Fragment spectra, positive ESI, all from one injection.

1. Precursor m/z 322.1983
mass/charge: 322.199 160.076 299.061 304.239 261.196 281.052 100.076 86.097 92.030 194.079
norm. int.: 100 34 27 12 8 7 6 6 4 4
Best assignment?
Low-mass fragments fit 100.076 C5H10NO+, 86.097 C5H12N+. Eluted at 8.1 min.

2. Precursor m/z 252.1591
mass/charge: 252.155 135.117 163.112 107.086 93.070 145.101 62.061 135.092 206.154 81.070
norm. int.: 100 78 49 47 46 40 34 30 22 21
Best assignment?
Precursor loses CH2O2 to 206.154. Low-mass fragments fit 145.101 C11H13+, 135.117 C10H15+, 107.086 C8H11+, 93.070 C7H9+, 81.070 C6H9+. Eluted at 8.1 min.

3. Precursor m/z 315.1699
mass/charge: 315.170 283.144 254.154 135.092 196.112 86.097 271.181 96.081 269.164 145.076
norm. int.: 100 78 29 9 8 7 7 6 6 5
label: [precursor] [C17H19N2O2+ (loss of CH4O)] [C17H20NO+ (loss of CH3NO2)] [C8H11N2+ (loss of C10H12O3)] [C14H14N+ (loss of C4H9NO3)] [C5H12N+] [C17H23N2O+ (loss of CO2)] [C6H10N+] - [C9H9N2+ (loss of C9H14O3)]
Which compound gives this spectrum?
Likely formula C18H22N2O3 ([M+H]+, ion C18H23N2O3+). Confidence 0.87. Eluted at 8.1 min.

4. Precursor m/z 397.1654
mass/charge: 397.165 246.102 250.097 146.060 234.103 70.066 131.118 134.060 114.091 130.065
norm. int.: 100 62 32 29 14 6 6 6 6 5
label: [precursor] [C16H12N3+ (loss of C8H9NO2)] - [C9H8NO+] [C15H12N3+ (loss of C9H9NO2)] [C4H8N+] - [C8H8NO+] [C6H12NO+] [C9H8N+]
Which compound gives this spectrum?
Likely formula C24H20N4O2 ([M+H]+, ion C24H21N4O2+). Confidence 0.70. Eluted at 8.1 min.

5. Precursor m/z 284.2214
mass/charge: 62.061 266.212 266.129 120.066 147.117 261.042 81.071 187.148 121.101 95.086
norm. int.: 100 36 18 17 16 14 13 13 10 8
label: [C2H8NO+] [C16H28NO2+ (loss of H2O)] - [C4H10NO3+ (loss of C12H20)] [C11H15+ (loss of C5H15NO3)] - [C6H9+] [C14H19+ (loss of C2H11NO3)] [C9H13+ (loss of C7H17NO3)] [C7H11+ (loss of C9H19NO3)]
What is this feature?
Likely formula C16H29NO3 ([M+H]+, ion C16H30NO3+). Confidence 0.82. Eluted at 8.1 min.

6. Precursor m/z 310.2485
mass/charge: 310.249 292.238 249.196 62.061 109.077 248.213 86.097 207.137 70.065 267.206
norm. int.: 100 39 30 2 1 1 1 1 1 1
label: [precursor] [C17H30N3O+ (loss of H2O)] [C15H25N2O+ (loss of C2H7NO)] [C2H8NO+] - - - - - -
Best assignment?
Best ion formula, uncertain: C17H32N3O2+. Confidence 0.61. Eluted at 8.1 min.

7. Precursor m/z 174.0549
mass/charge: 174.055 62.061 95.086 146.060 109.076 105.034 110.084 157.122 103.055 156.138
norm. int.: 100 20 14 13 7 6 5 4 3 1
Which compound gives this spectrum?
Likely formula C10H7NO2 ([M+H]+, ion C10H8NO2+). Eluted at 8.1 min.

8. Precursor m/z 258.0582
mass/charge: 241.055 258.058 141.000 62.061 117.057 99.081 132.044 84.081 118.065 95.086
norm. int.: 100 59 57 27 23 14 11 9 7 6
label: [C14H11NOS+•] [precursor] [C6H5O2S+ (loss of C8H7N)] - [C8H7N+•] - [C8H6NO+ (loss of C6H6OS)] - [C8H8N+ (loss of C6H4O2S)] -
What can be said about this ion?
Likely formula C14H11NO2S ([M+H]+, ion C14H12NO2S+). Confidence 0.89. Eluted at 8.2 min.
Ranked candidates for C14H11NO2S [M+H]+: O=S(c1ccc(O)cc1)c1c[nH]c2ccccc12 (in silico): 21%; none of these: 79%

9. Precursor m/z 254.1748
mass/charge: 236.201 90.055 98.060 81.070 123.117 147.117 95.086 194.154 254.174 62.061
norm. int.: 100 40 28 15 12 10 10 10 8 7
label: - [C3H8NO2+ (loss of C11H16O)] [C5H8NO+ (loss of C9H16O2)] [C6H9+ (loss of C8H15NO3)] [C9H15+ (loss of C5H9NO3)] [C11H15+ (loss of C3H9NO3)] [C7H11+ (loss of C7H13NO3)] [C12H20NO+ (loss of C2H4O2)] [precursor] [C2H8NO+ (loss of C12H16O2)]
What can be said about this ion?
The ion is C14H24NO3+. Confidence 0.99. Eluted at 8.2 min.

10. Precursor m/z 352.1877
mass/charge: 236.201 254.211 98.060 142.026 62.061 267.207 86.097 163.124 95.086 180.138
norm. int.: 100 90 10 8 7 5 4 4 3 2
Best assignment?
Best ion formula, uncertain: C15H31NO6P+. Eluted at 8.2 min.

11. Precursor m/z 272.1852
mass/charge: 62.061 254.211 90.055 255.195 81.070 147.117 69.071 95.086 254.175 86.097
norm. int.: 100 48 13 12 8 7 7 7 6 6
label: [C2H8NO+] - [C3H8NO2+ (loss of C11H18O2)] - [C6H9+ (loss of C8H17NO4)] [C11H15+ (loss of C3H11NO4)] [C5H9+] [C7H11+ (loss of C7H15NO4)] [C14H24NO3+ (loss of H2O)] [C5H12N+ (loss of C9H14O4)]
Which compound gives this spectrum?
Likely formula C14H25NO4 ([M+H]+, ion C14H26NO4+). Confidence 0.84. Eluted at 8.2 min.

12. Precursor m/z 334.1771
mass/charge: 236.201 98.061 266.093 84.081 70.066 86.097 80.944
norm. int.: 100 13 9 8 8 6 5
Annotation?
Precursor loses H3PO4 to 236.201. Tentative formulas, best first: C15H29NO5P+ 0.59. The first would be C15H28NO5P as [M+H]+. If C15H29NO5P+: assigned ions: 236.201 C15H26NO+, 98.061 C5H8NO+, 86.097 C5H12N+, 84.081 C5H10N+, 70.066 C4H8N+. Eluted at 8.2 min.

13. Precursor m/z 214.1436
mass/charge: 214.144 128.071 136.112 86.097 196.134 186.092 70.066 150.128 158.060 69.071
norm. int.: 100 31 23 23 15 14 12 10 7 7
label: [precursor] [C6H10NO2+ (loss of C5H10O)] [C9H14N+ (loss of C2H6O3)] [C5H12N+ (loss of C6H8O3)] [C11H18NO2+ (loss of H2O)] - [C4H8N+ (loss of C7H12O3)] [C10H16N+ (loss of CH2O2 + H2O)] - [C5H9+ (loss of C6H11NO3)]
Annotation?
Likely formula C11H19NO3 ([M+H]+, ion C11H20NO3+). Confidence 0.73. Eluted at 8.2 min.
Ranked candidates for C11H19NO3 [M+H]+: CC(=O)C(C=NC(CO)C(C)C)=C(C)O: 4%; CC(=O)C(CCC(=O)O)NC1CCCC1 (in silico): 4%; 6-(cyclopentylamino)-6-oxohexanoic acid, O=C(O)CCCCC(=O)NC1CCCC1: 3%; CC(=O)CCC(NC1CCCC1)C(=O)O (in silico): 3%; none of these: 86%

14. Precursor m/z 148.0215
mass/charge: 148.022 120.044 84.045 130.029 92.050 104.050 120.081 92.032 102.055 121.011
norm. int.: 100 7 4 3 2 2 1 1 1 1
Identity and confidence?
Precursor loses HCN to 121.011. Eluted at 8.2 min.

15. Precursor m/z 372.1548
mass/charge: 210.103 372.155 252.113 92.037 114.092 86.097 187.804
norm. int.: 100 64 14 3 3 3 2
label: [C13H12N3+ (loss of C6H10O5)] [precursor] - - - - -
What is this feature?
Best ion formula, uncertain: C19H22N3O5+. Confidence 0.68. Eluted at 8.2 min.
Ranked candidates for C19H21N3O5 [M+H]+: Nc1ccc2cc3ccc(NC4OC(CO)C(O)C(O)C4O)cc3nc2c1: 35%; none of these: 65%

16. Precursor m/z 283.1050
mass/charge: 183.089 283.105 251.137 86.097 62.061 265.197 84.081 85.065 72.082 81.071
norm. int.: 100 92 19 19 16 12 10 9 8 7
label: [C10H12N2Na+ (loss of C4H4O3)] [precursor] - [C5H12N+ (loss of C9H4NNaO3)] [C2H8NO+] - [C5H10N+ (loss of C9H6NNaO3)] [C5H9O+ (loss of C9H7N2NaO2)] [C4H10N+] [C6H9+]
Best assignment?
Best ion formula, uncertain: C14H16N2NaO3+. Confidence 0.60. Eluted at 8.3 min.

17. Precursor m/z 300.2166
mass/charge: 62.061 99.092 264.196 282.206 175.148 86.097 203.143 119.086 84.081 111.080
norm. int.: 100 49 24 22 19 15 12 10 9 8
label: [C2H8NO+] - - - [C13H19+ (loss of C3H11NO4)] [C5H12N+] [C14H19O+ (loss of C2H11NO3)] [C9H11+ (loss of C7H19NO4)] [C5H10N+] [C7H11O+ (loss of C9H19NO3)]
Which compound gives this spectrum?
Best ion formula, uncertain: C16H30NO4+. Confidence 0.90. Eluted at 8.3 min.

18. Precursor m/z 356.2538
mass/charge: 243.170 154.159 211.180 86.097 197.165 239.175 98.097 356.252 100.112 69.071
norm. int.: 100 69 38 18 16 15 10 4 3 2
label: [C12H23N2O3+ (loss of C6H11NO)] [C10H20N+] [C12H23N2O+ (loss of C6H11NO3)] [C5H12N+] [C11H21N2O+ (loss of C7H13NO3)] [C13H23N2O2+ (loss of C5H11NO2)] [C6H12N+] [precursor] - -
What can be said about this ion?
Likely formula C18H33N3O4 ([M+H]+, ion C18H34N3O4+). Likely class: Carboxylic acids and derivatives. Confidence 0.80. Eluted at 8.3 min.

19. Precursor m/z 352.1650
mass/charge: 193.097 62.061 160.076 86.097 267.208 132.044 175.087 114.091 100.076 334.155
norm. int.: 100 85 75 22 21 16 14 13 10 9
label: [C10H13N2O2+ (loss of C10H9NO)] [C2H8NO+] [C10H10NO+ (loss of C10H12N2O2)] [C5H12N+] - [C8H6NO+] [C10H11N2O+ (loss of C10H11NO2)] [C6H12NO+] [C5H10NO+] [C20H20N3O2+ (loss of H2O)]
What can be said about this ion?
Likely formula C20H21N3O3 ([M+H]+, ion C20H22N3O3+). Confidence 0.87. Eluted at 8.3 min.

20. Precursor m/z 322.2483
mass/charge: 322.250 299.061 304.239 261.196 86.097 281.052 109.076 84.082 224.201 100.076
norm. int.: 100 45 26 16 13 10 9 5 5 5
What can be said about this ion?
Precursor loses H2O to 304.239. Low-mass fragments fit 109.076 C6H9N2+, 100.076 C5H10NO+. Eluted at 8.4 min.

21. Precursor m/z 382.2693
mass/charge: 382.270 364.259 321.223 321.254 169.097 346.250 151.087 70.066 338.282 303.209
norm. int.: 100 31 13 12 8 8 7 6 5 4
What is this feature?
Precursor loses 2 H2O to 346.250, CO2 to 338.282. Low-mass fragments fit 151.087 C8H11N2O+, 70.066 C4H8N+. Eluted at 8.4 min.

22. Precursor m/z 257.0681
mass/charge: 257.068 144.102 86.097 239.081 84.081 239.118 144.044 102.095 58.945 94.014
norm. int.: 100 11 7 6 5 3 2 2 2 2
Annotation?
Low-mass fragments fit 86.097 C5H12N+, 84.081 C5H10N+. Eluted at 8.4 min.

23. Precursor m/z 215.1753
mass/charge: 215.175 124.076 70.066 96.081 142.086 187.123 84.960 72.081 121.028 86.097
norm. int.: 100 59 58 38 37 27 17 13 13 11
label: [precursor] - [C4H8N+ (loss of C7H15NO2)] [C6H10N+ (loss of C5H13NO2)] [C7H12NO2+ (loss of C4H11N)] - - [C4H10N+ (loss of C7H13NO2)] - [C5H12N+ (loss of C6H11NO2)]
Annotation?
Best ion formula, uncertain: C11H23N2O2+. Confidence 0.70. Eluted at 8.4 min.

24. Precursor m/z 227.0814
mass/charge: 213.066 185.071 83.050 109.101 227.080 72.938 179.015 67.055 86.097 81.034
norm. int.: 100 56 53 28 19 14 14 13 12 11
label: [C12H9N2O2+ (loss of CH2)] [C11H9N2O+ (loss of C2H2O)] [C5H7O+ (loss of C8H4N2O)] - [precursor] - - [C5H7+ (loss of C8H4N2O2)] - [C5H5O+ (loss of C8H6N2O)]
Identity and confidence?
Tentatively COC(=O)c1nccc2c1[nH]c1ccccc12 or a related isomer (C13H10N2O2, [M+H]+). Confidence 0.58. Eluted at 8.4 min.
Ranked candidates for C13H10N2O2 [M+H]+: COC(=O)c1nccc2c1[nH]c1ccccc12: 43%; methyl 9H-pyrido[3,4-b]indole-3-carboxylate, COC(=O)c1cc2c(cn1)[nH]c1ccccc12: 25%; 1-Acetyl-8-hydroxy-beta-carboline, CC(=O)c1nccc2c1[nH]c1c(O)cccc12: 3%; none of these: 29%

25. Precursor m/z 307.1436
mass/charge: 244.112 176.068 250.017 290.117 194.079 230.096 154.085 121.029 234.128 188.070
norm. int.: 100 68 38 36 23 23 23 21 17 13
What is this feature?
Precursor loses NH3 to 290.117. Eluted at 8.4 min.

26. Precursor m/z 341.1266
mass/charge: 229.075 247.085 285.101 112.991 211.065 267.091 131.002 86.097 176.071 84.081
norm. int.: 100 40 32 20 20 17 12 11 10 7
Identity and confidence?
Low-mass fragments fit 86.097 C5H12N+, 84.081 C5H10N+. Eluted at 8.4 min.

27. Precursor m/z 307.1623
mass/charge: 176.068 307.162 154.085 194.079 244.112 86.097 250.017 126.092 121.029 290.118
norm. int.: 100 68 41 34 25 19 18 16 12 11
label: [C8H11NNaO2+ (loss of C6H13NO2)] [precursor] [C6H13NNaO2+ (loss of C8H11NO2)] [C8H13NNaO3+ (loss of C6H11NO)] - [C5H12N+] - [C7H12NO+ (loss of C7H12NNaO3)] [C7H5O2+ (loss of C7H19N2NaO2)] -
What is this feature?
Best ion formula, uncertain: C14H24N2NaO4+. Confidence 0.51. Eluted at 8.5 min.

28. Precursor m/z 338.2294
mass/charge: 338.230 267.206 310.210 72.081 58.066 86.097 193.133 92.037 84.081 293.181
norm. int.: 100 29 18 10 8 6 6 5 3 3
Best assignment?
Low-mass fragments fit 86.097 C5H12N+, 84.081 C5H10N+, 72.081 C4H10N+. Eluted at 8.5 min.

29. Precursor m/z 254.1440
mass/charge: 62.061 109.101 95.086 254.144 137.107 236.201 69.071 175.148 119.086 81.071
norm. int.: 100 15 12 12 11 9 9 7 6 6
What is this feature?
Low-mass fragments fit 119.086 C9H11+, 109.101 C8H13+, 95.086 C7H11+, 81.071 C6H9+, 69.071 C5H9+. Eluted at 8.5 min.

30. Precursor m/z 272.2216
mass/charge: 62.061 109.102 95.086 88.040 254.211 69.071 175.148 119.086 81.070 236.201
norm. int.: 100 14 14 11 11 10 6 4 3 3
label: [C2H8NO+] [C8H13+ (loss of C7H17NO3)] [C7H11+ (loss of C8H19NO3)] [C3H6NO2+ (loss of C12H24O)] [C15H28NO2+ (loss of H2O)] [C5H9+] [C13H19+ (loss of C2H11NO3)] [C9H11+ (loss of C6H19NO3)] - -
Annotation?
Likely formula C15H29NO3 ([M+H]+, ion C15H30NO3+). Confidence 0.84. Eluted at 8.5 min.
Ranked candidates for C15H29NO3 [M+H]+: CC(=O)CCCCCCCCCCC(=O)NCCO (in silico): 14%; none of these: 86%

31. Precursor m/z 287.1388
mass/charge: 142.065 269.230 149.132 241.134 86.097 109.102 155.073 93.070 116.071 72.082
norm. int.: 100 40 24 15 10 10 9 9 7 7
label: [C10H8N+ (loss of C6H11NO3)] - - [C15H17N2O+ (loss of CH2O2)] [C5H12N+] [C8H13+ (loss of C8H6N2O3)] - [C7H9+ (loss of C9H10N2O3)] [C5H10NO2+ (loss of C11H9NO)] [C4H10N+]
Identity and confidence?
Likely formula C16H18N2O3 ([M+H]+, ion C16H19N2O3+). Confidence 0.88. Eluted at 8.5 min.

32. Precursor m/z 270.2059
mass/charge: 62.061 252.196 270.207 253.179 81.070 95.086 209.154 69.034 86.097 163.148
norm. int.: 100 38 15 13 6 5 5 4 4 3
label: [C2H8NO+] [C15H26NO2+ (loss of H2O)] [precursor] - [C6H9+ (loss of C9H19NO3)] [C7H11+ (loss of C8H17NO3)] [C13H21O2+ (loss of C2H7NO)] - - -
Identity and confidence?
A weak lead: NAE 13:2;O, C15H27NO3, [M+H]+. Confidence 0.75. Eluted at 8.5 min.

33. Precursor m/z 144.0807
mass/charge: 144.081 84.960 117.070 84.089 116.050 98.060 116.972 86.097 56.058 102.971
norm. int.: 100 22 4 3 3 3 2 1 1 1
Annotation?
Best ion formula, uncertain: C10H10N+. Eluted at 8.6 min.

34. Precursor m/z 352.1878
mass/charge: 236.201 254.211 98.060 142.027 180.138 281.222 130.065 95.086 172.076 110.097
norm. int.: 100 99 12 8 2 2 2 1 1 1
label: - [C15H28NO2+ (loss of H3PO4)] [C5H8NO+] [C2H9NO4P+] - - - - - -
Which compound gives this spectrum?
Best ion formula, uncertain: C15H31NO6P+. Confidence 0.51. Eluted at 8.6 min.

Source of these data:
Species: Caenorhabditis elegans
MS platform: Q Exactive HF
This injection: genotype: wild type (N2); method: MS2 acquisition: top5; material: spent medium (exo-metabolome)
Data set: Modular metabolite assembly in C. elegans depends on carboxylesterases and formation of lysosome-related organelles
